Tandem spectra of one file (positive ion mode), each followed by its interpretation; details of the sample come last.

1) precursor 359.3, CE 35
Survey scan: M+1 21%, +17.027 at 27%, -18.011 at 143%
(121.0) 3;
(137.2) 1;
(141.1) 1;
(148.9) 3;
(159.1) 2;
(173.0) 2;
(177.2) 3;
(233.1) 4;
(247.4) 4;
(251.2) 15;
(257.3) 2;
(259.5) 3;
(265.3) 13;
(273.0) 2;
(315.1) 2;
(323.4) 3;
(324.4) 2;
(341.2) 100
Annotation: Ion formula probably C23H35O3+. The call may need more than this one scan. Confidence 0.54. Elutes at 5451 s.
Ranked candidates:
  0.20 Norhyocholic acid, CC(CC(=O)O)C1CCC2C3C(O)C(O)C4CC(O)CCC4(C)C3CCC12C as [M+H-2H2O]+
  0.03 CC12CCC(O)CC1=CCC1C2CCC2(C)C(C3COC(=O)C3)CCC12 as [M+H]+
  0.77 none of these

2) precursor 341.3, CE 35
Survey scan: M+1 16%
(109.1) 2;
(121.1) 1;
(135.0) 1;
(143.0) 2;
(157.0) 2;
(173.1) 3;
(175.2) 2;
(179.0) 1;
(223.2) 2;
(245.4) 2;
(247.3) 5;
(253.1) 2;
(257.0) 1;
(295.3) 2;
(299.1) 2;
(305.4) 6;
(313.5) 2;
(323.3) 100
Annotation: Ion formula probably C23H33O2+. The call may need more than this one scan. Elutes at 5387 s.

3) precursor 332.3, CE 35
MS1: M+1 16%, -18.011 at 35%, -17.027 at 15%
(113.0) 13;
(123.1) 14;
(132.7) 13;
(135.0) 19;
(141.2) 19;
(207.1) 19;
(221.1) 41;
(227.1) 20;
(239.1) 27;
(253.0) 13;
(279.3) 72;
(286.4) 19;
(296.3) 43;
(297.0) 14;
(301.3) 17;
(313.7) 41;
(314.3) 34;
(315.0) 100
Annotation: Ion formula probably C18H38NO4+. The call may need more than this one scan. Elutes at 5460 s.

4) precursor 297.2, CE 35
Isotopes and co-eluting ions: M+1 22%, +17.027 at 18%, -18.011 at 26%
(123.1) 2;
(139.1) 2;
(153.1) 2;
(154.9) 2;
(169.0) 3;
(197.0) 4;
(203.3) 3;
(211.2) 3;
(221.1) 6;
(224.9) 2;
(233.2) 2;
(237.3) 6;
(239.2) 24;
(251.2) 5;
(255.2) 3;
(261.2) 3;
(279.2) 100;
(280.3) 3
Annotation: The ion is C18H33O3+. This scan alone may not settle the call. Elutes at 5407 s.

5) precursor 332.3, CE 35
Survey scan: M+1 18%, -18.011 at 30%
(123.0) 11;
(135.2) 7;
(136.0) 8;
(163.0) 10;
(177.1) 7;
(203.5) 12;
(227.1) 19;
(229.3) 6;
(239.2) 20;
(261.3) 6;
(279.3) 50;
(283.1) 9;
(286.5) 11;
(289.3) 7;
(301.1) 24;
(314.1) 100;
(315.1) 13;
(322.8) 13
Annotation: Ion formula probably C18H38NO4+. The call may need more than this one scan. Elutes at 5408 s.

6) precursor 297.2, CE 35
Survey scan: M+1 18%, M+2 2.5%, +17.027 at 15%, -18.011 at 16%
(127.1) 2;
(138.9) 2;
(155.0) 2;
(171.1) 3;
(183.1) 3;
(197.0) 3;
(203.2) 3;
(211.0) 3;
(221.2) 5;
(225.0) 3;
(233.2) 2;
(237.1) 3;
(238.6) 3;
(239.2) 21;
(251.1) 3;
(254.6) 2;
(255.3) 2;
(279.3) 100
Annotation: Ion formula probably C18H33O3+. The call may need more than this one scan. Elutes at 5383 s.

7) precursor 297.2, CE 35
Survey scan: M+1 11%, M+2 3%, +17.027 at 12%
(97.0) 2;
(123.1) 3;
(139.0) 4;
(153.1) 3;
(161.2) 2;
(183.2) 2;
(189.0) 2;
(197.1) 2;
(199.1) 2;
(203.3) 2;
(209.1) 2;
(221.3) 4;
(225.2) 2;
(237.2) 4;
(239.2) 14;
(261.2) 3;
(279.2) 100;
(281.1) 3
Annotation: The ion is C18H33O3+. This scan alone may not settle the call. Elutes at 5482 s.

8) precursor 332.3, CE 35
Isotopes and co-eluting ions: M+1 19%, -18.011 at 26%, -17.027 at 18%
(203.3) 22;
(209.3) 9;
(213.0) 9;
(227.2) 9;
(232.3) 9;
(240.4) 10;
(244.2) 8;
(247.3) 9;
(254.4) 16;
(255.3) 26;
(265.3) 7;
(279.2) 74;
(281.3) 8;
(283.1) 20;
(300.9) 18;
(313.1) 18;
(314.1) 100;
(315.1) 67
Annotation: Ion formula probably C18H38NO4+. The call may need more than this one scan. Elutes at 5435 s.

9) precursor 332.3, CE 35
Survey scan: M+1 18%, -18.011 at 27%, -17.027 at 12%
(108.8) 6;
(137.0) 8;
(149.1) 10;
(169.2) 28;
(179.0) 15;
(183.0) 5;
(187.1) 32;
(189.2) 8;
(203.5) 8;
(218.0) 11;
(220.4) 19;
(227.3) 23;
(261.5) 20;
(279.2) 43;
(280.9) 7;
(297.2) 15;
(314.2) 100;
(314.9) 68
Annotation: Ion formula probably C18H38NO4+. The call may need more than this one scan. Elutes at 5384 s.

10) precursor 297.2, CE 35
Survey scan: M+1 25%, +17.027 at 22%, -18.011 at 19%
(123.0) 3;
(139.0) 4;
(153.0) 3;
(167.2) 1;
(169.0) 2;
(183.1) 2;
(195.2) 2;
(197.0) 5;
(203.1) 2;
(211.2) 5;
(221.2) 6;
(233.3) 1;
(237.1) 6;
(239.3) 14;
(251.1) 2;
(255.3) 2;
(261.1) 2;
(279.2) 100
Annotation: Ion formula probably C18H33O3+. This scan alone may not settle the call. Elutes at 5455 s.

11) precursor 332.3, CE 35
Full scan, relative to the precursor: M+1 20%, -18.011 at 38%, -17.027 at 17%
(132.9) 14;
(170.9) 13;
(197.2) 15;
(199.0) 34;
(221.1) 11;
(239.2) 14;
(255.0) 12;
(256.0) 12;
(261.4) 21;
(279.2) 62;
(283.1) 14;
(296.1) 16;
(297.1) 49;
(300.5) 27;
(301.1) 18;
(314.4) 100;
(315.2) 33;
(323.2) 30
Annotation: Ion formula probably C18H38NO4+. The call may need more than this one scan. Elutes at 5484 s.

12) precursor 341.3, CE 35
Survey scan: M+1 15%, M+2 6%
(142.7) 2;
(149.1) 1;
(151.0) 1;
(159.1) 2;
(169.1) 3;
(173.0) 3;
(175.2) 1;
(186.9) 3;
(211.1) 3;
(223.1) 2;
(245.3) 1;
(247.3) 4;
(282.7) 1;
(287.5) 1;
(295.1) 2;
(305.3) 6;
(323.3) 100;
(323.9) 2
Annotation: Ion formula probably C23H33O2+. The call may need more than this one scan. Elutes at 5412 s.

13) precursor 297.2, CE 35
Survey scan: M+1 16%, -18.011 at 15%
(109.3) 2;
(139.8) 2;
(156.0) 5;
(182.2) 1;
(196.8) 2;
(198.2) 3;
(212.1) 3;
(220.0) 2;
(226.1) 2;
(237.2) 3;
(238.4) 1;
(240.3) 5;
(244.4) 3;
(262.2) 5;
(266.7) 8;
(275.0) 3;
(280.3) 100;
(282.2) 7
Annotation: The ion is C18H33O3+. This scan alone may not settle the call. Elutes at 5472 s.

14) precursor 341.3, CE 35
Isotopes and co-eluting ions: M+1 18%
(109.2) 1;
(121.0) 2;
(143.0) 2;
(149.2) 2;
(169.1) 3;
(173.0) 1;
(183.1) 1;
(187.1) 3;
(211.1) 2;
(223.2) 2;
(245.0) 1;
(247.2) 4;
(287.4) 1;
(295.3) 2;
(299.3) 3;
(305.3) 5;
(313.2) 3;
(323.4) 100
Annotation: Ion formula probably C23H33O2+. The call may need more than this one scan. Elutes at 5441 s.

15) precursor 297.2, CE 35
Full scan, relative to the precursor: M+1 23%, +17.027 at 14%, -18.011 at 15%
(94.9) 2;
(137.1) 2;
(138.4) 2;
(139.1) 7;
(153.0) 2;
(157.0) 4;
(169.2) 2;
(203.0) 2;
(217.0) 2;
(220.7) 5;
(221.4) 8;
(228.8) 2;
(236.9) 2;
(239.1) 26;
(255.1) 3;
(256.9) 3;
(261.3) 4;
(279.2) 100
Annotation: Ion formula probably C18H33O3+. The call may need more than this one scan. Elutes at 5434 s.

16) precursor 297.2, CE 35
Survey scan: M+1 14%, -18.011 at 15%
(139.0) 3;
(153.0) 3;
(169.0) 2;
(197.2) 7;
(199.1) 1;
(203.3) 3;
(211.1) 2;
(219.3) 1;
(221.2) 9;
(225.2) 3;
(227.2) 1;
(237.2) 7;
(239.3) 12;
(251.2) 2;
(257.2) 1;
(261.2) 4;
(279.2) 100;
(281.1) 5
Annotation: The ion is C18H33O3+. This scan alone may not settle the call. Elutes at 5480 s.

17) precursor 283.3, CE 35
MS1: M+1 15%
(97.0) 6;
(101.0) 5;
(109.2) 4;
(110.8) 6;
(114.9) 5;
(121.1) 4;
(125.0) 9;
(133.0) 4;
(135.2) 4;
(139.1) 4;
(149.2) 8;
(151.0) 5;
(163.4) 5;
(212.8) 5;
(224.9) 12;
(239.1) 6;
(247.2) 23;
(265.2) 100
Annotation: Ion formula probably C18H35O2+. The call may need more than this one scan. Elutes at 5429 s.

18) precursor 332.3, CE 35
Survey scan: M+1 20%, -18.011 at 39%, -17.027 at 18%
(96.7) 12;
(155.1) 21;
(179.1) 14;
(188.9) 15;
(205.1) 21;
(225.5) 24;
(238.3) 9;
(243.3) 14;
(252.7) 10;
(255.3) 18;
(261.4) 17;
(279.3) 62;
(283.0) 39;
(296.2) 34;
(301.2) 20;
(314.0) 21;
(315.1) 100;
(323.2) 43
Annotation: Ion formula probably C18H38NO4+. The call may need more than this one scan. Elutes at 5458 s.

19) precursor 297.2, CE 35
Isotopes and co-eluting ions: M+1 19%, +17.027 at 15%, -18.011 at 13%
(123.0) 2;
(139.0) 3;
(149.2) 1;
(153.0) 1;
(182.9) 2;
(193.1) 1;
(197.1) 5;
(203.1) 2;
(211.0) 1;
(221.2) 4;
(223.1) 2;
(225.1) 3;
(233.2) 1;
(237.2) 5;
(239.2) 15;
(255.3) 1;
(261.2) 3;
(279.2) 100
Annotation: Ion formula probably C18H33O3+. This scan alone may not settle the call. Elutes at 5457 s.

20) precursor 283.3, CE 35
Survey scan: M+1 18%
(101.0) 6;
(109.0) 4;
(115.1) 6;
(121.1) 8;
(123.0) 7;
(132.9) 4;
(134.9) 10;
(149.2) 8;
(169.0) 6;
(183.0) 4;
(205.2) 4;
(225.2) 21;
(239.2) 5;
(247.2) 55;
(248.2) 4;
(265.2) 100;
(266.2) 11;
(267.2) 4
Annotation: Ion formula probably C18H35O2+. The call may need more than this one scan. Elutes at 5468 s.

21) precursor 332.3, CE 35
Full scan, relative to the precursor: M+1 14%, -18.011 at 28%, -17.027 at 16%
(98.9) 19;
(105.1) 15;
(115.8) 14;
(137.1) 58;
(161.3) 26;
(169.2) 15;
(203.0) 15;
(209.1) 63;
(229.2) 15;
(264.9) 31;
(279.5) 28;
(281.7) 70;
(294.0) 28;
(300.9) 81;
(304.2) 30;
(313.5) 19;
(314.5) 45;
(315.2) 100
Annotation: Ion formula probably C18H38NO4+. The call may need more than this one scan. Elutes at 5486 s.

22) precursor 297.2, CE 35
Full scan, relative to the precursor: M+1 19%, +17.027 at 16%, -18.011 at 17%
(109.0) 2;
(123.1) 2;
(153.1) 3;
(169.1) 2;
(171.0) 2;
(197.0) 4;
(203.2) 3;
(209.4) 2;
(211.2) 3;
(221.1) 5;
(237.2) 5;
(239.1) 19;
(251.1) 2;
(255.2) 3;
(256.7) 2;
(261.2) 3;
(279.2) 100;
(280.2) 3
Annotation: The ion is C18H33O3+. This scan alone may not settle the call. Elutes at 5405 s.

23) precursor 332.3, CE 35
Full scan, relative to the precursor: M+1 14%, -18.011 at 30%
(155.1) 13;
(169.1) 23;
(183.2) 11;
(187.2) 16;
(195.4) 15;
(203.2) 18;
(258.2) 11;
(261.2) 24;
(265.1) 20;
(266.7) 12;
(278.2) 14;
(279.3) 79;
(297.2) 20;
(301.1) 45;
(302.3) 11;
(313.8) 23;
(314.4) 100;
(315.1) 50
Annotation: Ion formula probably C18H38NO4+. The call may need more than this one scan. Elutes at 5437 s.

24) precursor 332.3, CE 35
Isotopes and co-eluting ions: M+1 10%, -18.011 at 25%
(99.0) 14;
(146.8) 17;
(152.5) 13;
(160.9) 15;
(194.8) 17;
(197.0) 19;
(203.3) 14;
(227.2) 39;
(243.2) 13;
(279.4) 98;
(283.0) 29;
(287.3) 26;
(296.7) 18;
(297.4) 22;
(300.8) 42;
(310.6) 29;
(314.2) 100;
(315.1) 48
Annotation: Ion formula probably C18H38NO4+. The call may need more than this one scan. Elutes at 5410 s.

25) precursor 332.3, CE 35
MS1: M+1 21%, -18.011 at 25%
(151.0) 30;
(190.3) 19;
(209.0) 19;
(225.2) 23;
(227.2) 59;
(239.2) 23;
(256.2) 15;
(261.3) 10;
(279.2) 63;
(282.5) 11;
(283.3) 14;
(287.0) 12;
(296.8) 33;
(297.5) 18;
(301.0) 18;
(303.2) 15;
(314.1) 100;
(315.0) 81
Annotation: Ion formula probably C18H38NO4+. The call may need more than this one scan. Elutes at 5382 s.

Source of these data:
MS platform: LTQ-FT (Thermo Fisher Scientific)
Sample metadata: blank injection
Dataset: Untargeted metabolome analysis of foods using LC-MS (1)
